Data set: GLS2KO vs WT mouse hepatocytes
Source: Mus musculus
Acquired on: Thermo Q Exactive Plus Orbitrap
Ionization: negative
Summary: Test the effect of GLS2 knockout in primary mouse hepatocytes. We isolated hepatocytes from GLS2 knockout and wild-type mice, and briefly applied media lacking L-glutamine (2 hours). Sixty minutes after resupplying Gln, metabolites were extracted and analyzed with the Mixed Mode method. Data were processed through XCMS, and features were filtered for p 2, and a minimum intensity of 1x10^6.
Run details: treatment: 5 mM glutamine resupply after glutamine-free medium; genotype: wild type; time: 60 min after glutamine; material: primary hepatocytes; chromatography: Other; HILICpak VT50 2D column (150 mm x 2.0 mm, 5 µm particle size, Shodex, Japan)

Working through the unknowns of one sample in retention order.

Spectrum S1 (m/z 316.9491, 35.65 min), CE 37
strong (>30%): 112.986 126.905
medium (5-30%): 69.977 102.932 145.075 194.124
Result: Likely inorganic or metal-containing ion. The spectrum may be mixed.

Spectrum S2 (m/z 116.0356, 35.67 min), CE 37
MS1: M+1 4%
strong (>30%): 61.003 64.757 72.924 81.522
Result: The ion is C4H6NO3-. This scan alone may not settle the call. Much of the strong signal is not assigned to this ion.

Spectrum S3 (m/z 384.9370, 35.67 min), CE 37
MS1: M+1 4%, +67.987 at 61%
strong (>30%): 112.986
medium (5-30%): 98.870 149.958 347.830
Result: Likely inorganic or metal-containing ion.

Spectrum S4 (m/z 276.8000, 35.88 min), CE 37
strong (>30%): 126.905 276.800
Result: Likely inorganic or metal-containing ion.

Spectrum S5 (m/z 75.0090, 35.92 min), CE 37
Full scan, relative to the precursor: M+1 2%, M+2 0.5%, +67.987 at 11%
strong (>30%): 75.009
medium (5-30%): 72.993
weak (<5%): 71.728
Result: The ion is C2H3O3-. Possibly formed in the source.

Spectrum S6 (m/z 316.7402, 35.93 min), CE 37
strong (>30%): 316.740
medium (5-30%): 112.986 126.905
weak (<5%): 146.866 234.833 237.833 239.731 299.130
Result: Likely inorganic or metal-containing ion. This scan alone may not settle the call.

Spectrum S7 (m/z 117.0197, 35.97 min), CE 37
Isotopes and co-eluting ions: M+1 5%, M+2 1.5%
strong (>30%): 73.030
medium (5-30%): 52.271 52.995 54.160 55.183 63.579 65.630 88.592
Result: The ion is C4H5O4-. This scan alone may not settle the call.
Peaks:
  73.030 = C3H5O2- (CO2 lost)

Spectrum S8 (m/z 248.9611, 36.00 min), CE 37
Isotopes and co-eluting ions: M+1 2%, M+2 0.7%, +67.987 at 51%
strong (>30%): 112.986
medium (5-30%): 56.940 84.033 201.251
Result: Likely inorganic or metal-containing ion.
